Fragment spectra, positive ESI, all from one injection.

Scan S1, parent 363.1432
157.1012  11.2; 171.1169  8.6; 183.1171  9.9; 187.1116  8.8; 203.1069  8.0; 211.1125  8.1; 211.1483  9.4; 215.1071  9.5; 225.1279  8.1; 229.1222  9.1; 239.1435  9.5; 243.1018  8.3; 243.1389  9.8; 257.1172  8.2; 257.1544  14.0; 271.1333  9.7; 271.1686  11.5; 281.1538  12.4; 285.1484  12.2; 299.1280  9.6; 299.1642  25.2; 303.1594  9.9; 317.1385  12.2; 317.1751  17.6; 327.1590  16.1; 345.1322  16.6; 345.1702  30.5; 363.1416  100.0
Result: Precursor loses H2O to 345.1322, CH2O2 to 317.1385, CH2O2 + H2O to 299.1280, C6H8O6 to 187.1116. Low-mass fragments fit 171.1169 C13H15+, 157.1012 C12H13+. Formula: undetermined. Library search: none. tR 6.6 min.

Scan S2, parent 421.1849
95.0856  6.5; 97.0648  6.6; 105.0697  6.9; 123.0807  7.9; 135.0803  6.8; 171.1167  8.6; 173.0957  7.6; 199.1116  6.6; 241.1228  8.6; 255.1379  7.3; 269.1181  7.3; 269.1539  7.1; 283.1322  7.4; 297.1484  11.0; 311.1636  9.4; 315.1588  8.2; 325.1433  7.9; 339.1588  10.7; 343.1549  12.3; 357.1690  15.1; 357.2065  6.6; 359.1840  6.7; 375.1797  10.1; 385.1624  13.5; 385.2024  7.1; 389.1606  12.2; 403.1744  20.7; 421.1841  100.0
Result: C22H29O8+; most likely C22H28O8 as [M+H]+. No structure assigned. (p = 0.85). tR 6.6 min.
Annotated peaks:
  95.0856: C7H11+
  97.0648: C6H9O+
  105.0697: C8H9+
  135.0803: C9H11O+
  171.1167: C13H15+
  173.0957: C12H13O+
  199.1116: C14H15O+
  241.1228: C16H17O2+ loss of C6H12O6
  255.1379: C17H19O2+ loss of C5H10O6
  269.1181: C17H17O3+ loss of C5H12O5
  269.1539: C18H21O2+ loss of C4H8O6
  283.1322: C18H19O3+ loss of C4H10O5
  297.1484: C19H21O3+ loss of C3H8O5
  311.1636: C20H23O3+ loss of C2H6O5
  315.1588: C19H23O4+ loss of C3H6O4
  325.1433: C20H21O4+ loss of C2H8O4
  339.1588: C21H23O4+ loss of CH6O4
  343.1549: C20H23O5+ loss of C2H6O3
  357.1690: C21H25O5+ loss of CH2O2 + H2O
  359.1840: C21H27O5+ loss of CH2O3
  375.1797: C21H27O6+ loss of CH2O2
  389.1606: C21H25O7+ loss of CH4O
  403.1744: C22H27O7+ loss of H2O
  421.1841: precursor
Candidates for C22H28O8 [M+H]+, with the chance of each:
  CC1CC12C(=O)C1=C(C(=O)C2O)C2(C)CCCC(C)(CC(=O)O)C2C(O)C1OC=O 0.10
  something else 0.90

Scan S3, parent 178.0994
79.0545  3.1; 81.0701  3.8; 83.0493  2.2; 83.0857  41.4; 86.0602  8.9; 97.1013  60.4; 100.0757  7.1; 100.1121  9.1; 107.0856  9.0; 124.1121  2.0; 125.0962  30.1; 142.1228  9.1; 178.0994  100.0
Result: [M+H]+ of C8H16ClNO; best candidate, uncertain: 8-chlorooctanamide, NC(=O)CCCCCCCCl. (p = 0.64). tR 6.6 min.
Annotated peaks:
  79.0545: C6H7+ loss of C2H10ClNO
  81.0701: C6H9+ loss of C2H8ClNO
  83.0857: C6H11+ loss of C2H6ClNO
  86.0602: C4H8NO+ loss of C4H9Cl
  97.1013: C7H13+ loss of CH4ClNO
  100.0757: C5H10NO+ loss of C3H7Cl
  100.1121: C6H14N+ loss of C2H3ClO
  142.1228: C8H16NO+ loss of HCl
  178.0994: precursor
Candidates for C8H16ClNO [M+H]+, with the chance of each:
  8-chlorooctanamide, NC(=O)CCCCCCCCl 0.64
  something else 0.36

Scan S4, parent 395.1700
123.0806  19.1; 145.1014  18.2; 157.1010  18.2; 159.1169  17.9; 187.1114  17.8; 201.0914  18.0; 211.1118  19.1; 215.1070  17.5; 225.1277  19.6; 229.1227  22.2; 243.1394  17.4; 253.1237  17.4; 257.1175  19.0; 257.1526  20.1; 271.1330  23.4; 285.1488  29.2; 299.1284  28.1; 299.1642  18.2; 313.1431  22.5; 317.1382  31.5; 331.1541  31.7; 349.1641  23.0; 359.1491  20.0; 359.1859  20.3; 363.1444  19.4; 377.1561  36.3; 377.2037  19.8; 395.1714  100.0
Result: C20H27O8+; most likely C20H26O8 as [M+H]+. No structure assigned. (p = 0.95). tR 6.6 min.
Annotated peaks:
  145.1014: C11H13+
  157.1010: C12H13+
  159.1169: C12H15+
  187.1114: C13H15O+
  201.0914: C13H13O2+ loss of C7H14O6
  211.1118: C15H15O+ loss of C5H12O7
  215.1070: C14H15O2+ loss of C6H12O6
  225.1277: C16H17O+ loss of C4H10O7
  229.1227: C15H17O2+ loss of C5H10O6
  253.1237: C17H17O2+ loss of C3H10O6
  257.1175: C16H17O3+ loss of C4H10O5
  257.1526: C17H21O2+ loss of C3H6O6
  271.1330: C17H19O3+ loss of C3H8O5
  285.1488: C18H21O3+ loss of C2H6O5
  299.1284: C18H19O4+ loss of C2H8O4
  299.1642: C19H23O3+ loss of CH4O5
  313.1431: C19H21O4+ loss of CH6O4
  317.1382: C18H21O5+ loss of C2H6O3
  331.1541: C19H23O5+ loss of CH2O2 + H2O
  349.1641: C19H25O6+ loss of CH2O2
  359.1491: C20H23O6+ loss of 2 H2O
  363.1444: C19H23O7+ loss of CH4O
  395.1714: precursor

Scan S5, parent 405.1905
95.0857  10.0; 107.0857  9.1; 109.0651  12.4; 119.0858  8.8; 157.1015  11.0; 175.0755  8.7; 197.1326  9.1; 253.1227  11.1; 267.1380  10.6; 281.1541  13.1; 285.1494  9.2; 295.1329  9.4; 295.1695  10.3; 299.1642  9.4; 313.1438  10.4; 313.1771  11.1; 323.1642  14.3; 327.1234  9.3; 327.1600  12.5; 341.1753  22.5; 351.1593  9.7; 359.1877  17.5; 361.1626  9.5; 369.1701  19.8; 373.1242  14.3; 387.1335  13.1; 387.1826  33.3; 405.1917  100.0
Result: C22H29O7+; most likely C22H28O7 as [M+H]+. No structure assigned. (p = 0.82). tR 6.7 min.
Annotated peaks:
  95.0857: C7H11+
  107.0857: C8H11+
  109.0651: C7H9O+
  119.0858: C9H11+
  157.1015: C12H13+
  175.0755: C11H11O2+
  197.1326: C15H17+
  253.1227: C17H17O2+ loss of C5H12O5
  267.1380: C18H19O2+ loss of C4H10O5
  281.1541: C19H21O2+ loss of C3H8O5
  285.1494: C18H21O3+ loss of C4H8O4
  295.1329: C19H19O3+ loss of C3H10O4
  295.1695: C20H23O2+ loss of C2H6O5
  299.1642: C19H23O3+ loss of C3H6O4
  313.1438: C19H21O4+ loss of C3H8O3
  323.1642: C21H23O3+ loss of CH6O4
  327.1234: C19H19O5+ loss of C3H10O2
  327.1600: C20H23O4+ loss of C2H6O3
  341.1753: C21H25O4+ loss of CH2O2 + H2O
  351.1593: C22H23O4+ loss of 3 H2O
  369.1701: C22H25O5+ loss of 2 H2O
  405.1917: precursor

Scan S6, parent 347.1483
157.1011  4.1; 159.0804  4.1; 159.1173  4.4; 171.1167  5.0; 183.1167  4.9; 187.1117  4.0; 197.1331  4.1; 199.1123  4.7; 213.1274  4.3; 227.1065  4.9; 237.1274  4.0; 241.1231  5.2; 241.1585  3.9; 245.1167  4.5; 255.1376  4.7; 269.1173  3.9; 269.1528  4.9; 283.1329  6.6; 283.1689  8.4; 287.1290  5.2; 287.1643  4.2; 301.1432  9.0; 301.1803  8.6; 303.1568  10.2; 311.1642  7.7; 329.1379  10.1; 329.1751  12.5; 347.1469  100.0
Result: Precursor loses H2O to 329.1379, CH2O2 to 301.1432, CH2O2 + H2O to 283.1329, C6H8O6 to 171.1167. Low-mass fragments fit 171.1167 C13H15+, 159.1173 C12H15+, 157.1011 C12H13+. Formula: undetermined. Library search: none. tR 6.7 min.

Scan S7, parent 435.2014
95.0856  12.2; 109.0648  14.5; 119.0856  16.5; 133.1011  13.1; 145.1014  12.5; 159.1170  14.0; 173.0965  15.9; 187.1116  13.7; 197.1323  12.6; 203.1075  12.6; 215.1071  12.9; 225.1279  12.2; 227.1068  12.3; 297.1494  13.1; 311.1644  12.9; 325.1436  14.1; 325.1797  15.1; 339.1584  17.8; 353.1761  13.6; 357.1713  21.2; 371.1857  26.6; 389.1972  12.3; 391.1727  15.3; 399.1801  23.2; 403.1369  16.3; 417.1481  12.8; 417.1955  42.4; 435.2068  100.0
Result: C23H31O8+; most likely C23H30O8 as [M+H]+. No structure assigned. (p = 0.83). tR 6.8 min.
Annotated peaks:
  95.0856: C7H11+
  109.0648: C7H9O+
  119.0856: C9H11+
  133.1011: C10H13+
  145.1014: C11H13+
  159.1170: C12H15+
  173.0965: C12H13O+
  187.1116: C13H15O+
  197.1323: C15H17+
  203.1075: C13H15O2+
  215.1071: C14H15O2+
  225.1279: C16H17O+
  227.1068: C15H15O2+
  297.1494: C19H21O3+ loss of C4H10O5
  311.1644: C20H23O3+ loss of C3H8O5
  325.1436: C20H21O4+ loss of C3H10O4
  325.1797: C21H25O3+ loss of C2H6O5
  339.1584: C21H23O4+ loss of C2H8O4
  353.1761: C22H25O4+ loss of CH6O4
  357.1713: C21H25O5+ loss of C2H6O3
  371.1857: C22H27O5+ loss of CH2O2 + H2O
  389.1972: C22H29O6+ loss of CH2O2
  399.1801: C23H27O6+ loss of 2 H2O
  435.2068: precursor

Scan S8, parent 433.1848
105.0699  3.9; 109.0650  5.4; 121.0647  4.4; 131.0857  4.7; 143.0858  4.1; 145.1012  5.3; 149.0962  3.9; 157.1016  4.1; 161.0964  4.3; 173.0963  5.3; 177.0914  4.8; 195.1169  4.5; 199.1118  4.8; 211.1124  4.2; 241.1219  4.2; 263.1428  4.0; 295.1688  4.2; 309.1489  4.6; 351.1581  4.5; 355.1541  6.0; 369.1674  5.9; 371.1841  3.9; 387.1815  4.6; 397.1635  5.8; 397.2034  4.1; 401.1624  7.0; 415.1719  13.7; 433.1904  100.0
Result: Precursor loses 2 H2O to 397.1635, CH2O2 + H2O to 369.1674. Low-mass fragments fit 157.1016 C12H13+, 149.0962 C10H13O+, 145.1012 C11H13+, 143.0858 C11H11+, 131.0857 C10H11+, 121.0647 C8H9O+, 109.0650 C7H9O+, 105.0699 C8H9+. Formula: undetermined. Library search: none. tR 6.8 min.

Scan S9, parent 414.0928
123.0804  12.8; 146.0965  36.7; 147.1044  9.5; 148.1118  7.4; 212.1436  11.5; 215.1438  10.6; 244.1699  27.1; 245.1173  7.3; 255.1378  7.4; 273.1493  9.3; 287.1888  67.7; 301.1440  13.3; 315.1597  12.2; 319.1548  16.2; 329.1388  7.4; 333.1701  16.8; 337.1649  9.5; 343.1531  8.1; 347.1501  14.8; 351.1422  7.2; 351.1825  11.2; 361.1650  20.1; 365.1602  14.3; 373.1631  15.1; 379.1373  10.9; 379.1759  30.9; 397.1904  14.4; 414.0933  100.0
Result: Low-mass fragments fit 148.1118 C10H14N+, 146.0965 C10H12N+. Formula: undetermined. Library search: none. tR 6.8 min.

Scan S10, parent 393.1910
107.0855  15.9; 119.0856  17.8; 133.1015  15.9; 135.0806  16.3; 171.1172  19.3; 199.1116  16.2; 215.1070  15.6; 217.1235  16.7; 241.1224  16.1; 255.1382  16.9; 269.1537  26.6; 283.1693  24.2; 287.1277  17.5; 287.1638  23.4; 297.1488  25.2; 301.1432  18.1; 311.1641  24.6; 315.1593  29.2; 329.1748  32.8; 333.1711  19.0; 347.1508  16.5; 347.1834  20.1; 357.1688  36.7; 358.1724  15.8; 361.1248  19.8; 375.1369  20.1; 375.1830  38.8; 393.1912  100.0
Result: C21H29O7+; most likely C21H28O7 as [M+H]+. No structure assigned. (p = 0.86). tR 7.1 min.
Annotated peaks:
  107.0855: C8H11+
  119.0856: C9H11+
  133.1015: C10H13+
  135.0806: C9H11O+
  171.1172: C13H15+
  199.1116: C14H15O+ loss of C7H14O6
  215.1070: C14H15O2+ loss of C7H14O5
  217.1235: C14H17O2+ loss of C7H12O5
  241.1224: C16H17O2+ loss of C5H12O5
  255.1382: C17H19O2+ loss of C4H10O5
  269.1537: C18H21O2+ loss of C3H8O5
  283.1693: C19H23O2+ loss of C2H6O5
  287.1277: C17H19O4+ loss of C4H10O3
  287.1638: C18H23O3+ loss of C3H6O4
  297.1488: C19H21O3+ loss of C2H8O4
  301.1432: C18H21O4+ loss of C3H8O3
  311.1641: C20H23O3+ loss of CH6O4
  315.1593: C19H23O4+ loss of C2H6O3
  329.1748: C20H25O4+ loss of CH2O2 + H2O
  333.1711: C19H25O5+ loss of C2H4O2
  347.1508: C19H23O6+ loss of C2H6O
  357.1688: C21H25O5+ loss of 2 H2O
  393.1912: precursor

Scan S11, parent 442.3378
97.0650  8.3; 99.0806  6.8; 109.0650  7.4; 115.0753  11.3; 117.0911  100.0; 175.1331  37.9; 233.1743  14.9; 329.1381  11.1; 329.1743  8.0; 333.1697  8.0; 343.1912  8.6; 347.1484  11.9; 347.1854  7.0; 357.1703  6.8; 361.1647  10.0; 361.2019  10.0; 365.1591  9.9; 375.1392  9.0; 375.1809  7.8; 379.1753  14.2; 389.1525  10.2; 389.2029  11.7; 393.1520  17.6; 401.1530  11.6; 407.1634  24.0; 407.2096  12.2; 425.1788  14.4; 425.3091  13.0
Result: Likely PPG (7), CC(O)COC(C)COC(C)COC(C)COC(C)COC(C)COC(C)CO or a close isomer (C21H44O8, [M+NH4]+). (p = 0.74). tR 7.1 min.
Annotated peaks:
  97.0650: C6H9O+
  99.0806: C6H11O+
  109.0650: C7H9O+
  115.0753: C6H11O2+
  117.0911: C6H13O2+
  175.1331: C9H19O3+
  233.1743: C12H25O4+
Candidates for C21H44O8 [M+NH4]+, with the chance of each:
  PPG (7), CC(O)COC(C)COC(C)COC(C)COC(C)COC(C)COC(C)CO 0.15
  something else 0.85

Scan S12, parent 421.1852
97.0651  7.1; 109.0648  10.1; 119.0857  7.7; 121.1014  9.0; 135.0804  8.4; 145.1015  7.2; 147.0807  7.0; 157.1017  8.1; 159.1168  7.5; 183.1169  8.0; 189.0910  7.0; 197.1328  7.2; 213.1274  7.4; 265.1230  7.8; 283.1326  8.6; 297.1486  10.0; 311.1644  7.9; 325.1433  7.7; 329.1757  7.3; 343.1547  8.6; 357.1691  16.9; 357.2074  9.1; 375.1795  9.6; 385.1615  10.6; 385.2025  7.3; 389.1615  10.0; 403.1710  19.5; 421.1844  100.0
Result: C22H29O8+; most likely C22H28O8 as [M+H]+. No structure assigned. (p = 0.83). tR 7.1 min.
Annotated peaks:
  97.0651: C6H9O+
  109.0648: C7H9O+
  119.0857: C9H11+
  121.1014: C9H13+
  135.0804: C9H11O+
  145.1015: C11H13+
  147.0807: C10H11O+
  157.1017: C12H13+
  159.1168: C12H15+
  183.1169: C14H15+
  189.0910: C12H13O2+
  197.1328: C15H17+
  213.1274: C15H17O+
  283.1326: C18H19O3+ loss of C4H10O5
  297.1486: C19H21O3+ loss of C3H8O5
  311.1644: C20H23O3+ loss of C2H6O5
  325.1433: C20H21O4+ loss of C2H8O4
  329.1757: C20H25O4+ loss of C2H4O4
  343.1547: C20H23O5+ loss of C2H6O3
  357.1691: C21H25O5+ loss of CH2O2 + H2O
  375.1795: C21H27O6+ loss of CH2O2
  389.1615: C21H25O7+ loss of CH4O
  421.1844: precursor

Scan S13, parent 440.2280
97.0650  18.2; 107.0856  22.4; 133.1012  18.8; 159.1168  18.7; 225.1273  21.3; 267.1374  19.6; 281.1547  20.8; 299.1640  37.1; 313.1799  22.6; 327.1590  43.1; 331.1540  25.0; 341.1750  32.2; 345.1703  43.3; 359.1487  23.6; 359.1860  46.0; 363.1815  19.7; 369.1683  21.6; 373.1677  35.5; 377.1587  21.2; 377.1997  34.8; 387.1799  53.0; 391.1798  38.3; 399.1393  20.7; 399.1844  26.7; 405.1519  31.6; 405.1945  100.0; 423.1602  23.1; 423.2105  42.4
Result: C22H34NO8+; most likely C22H30O8 as [M+NH4]+. No structure assigned. (p = 0.95). tR 7.2 min.
Annotated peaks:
  97.0650: C6H9O+
  107.0856: C8H11+
  133.1012: C10H13+
  159.1168: C12H15+
  225.1273: C16H17O+
  281.1547: C19H21O2+ loss of C3H13NO6
  299.1640: C19H23O3+ loss of C3H11NO5
  313.1799: C20H25O3+ loss of C2H9NO5
  327.1590: C20H23O4+ loss of C2H11NO4
  331.1540: C19H23O5+ loss of C3H11NO3
  341.1750: C21H25O4+ loss of CH9NO4
  345.1703: C20H25O5+ loss of C2H9NO3
  359.1487: C20H23O6+ loss of C2H11NO2
  359.1860: C21H27O5+ loss of CH7NO3
  363.1815: C20H27O6+ loss of C2H7NO2
  369.1683: C22H25O5+ loss of H9NO3
  377.1587: C20H25O7+ loss of C2H9NO
  387.1799: C22H27O6+ loss of 2 H2O + NH3

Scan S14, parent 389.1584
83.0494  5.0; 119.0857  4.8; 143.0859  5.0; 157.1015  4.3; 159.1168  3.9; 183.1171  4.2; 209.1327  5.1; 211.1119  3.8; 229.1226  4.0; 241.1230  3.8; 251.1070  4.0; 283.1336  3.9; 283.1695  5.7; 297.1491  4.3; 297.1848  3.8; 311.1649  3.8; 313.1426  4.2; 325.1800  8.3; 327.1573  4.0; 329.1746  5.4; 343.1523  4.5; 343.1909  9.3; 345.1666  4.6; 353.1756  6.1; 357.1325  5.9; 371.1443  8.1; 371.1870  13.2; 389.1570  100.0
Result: Ion formula probably C19H26NaO7+. (p = 0.74). tR 7.3 min.
Annotated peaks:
  83.0494: C5H7O+
  119.0857: C9H11+
  143.0859: C11H11+
  157.1015: C12H13+
  159.1168: C12H15+
  183.1171: C14H15+
  209.1327: C16H17+ loss of C3H9NaO7
  211.1119: C15H15O+ loss of C4H11NaO6
  229.1226: C15H17O2+ loss of C4H9NaO5
  241.1230: C16H17O2+ loss of C3H9NaO5
  251.1070: C17H15O2+ loss of C2H11NaO5
  283.1336: C18H19O3+ loss of CH7NaO4
  297.1491: C19H21O3+ loss of H5NaO4
  327.1573: C18H24NaO4+ loss of CH2O3
  343.1523: C18H24NaO5+ loss of CH2O2
  345.1666: C18H26NaO5+ loss of CO2
  357.1325: C18H22NaO6+ loss of CH4O
  389.1570: precursor

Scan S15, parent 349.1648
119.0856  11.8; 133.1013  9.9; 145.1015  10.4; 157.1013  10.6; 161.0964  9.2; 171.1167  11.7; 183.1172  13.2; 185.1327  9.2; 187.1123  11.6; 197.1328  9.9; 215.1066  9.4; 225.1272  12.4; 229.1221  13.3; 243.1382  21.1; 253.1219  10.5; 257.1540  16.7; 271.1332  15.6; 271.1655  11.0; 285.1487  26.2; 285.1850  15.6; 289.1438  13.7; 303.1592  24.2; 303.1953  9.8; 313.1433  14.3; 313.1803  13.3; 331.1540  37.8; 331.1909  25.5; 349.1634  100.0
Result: C19H25O6+; most likely C19H24O6 as [M+H]+. No structure assigned. (p = 0.88). tR 7.3 min.
Annotated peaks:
  119.0856: C9H11+
  133.1013: C10H13+
  145.1015: C11H13+
  157.1013: C12H13+ loss of C7H12O6
  161.0964: C11H13O+ loss of C8H12O5
  171.1167: C13H15+ loss of C6H10O6
  183.1172: C14H15+ loss of C5H10O6
  185.1327: C14H17+ loss of C5H8O6
  187.1123: C13H15O+ loss of C6H10O5
  197.1328: C15H17+ loss of C4H8O6
  215.1066: C14H15O2+ loss of C5H10O4
  225.1272: C16H17O+ loss of C3H8O5
  229.1221: C15H17O2+ loss of C4H8O4
  243.1382: C16H19O2+ loss of C3H6O4
  253.1219: C17H17O2+ loss of C2H8O4
  257.1540: C17H21O2+ loss of C2H4O4
  271.1332: C17H19O3+ loss of C2H6O3
  285.1487: C18H21O3+ loss of CH2O2 + H2O
  289.1438: C17H21O4+ loss of C2H4O2
  303.1592: C18H23O4+ loss of CH2O2
  313.1433: C19H21O4+ loss of 2 H2O
  331.1540: C19H23O5+ loss of H2O
  349.1634: precursor

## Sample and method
Source given for the study: environmental samples
Mass spectrometer: Q Exactive
Preparation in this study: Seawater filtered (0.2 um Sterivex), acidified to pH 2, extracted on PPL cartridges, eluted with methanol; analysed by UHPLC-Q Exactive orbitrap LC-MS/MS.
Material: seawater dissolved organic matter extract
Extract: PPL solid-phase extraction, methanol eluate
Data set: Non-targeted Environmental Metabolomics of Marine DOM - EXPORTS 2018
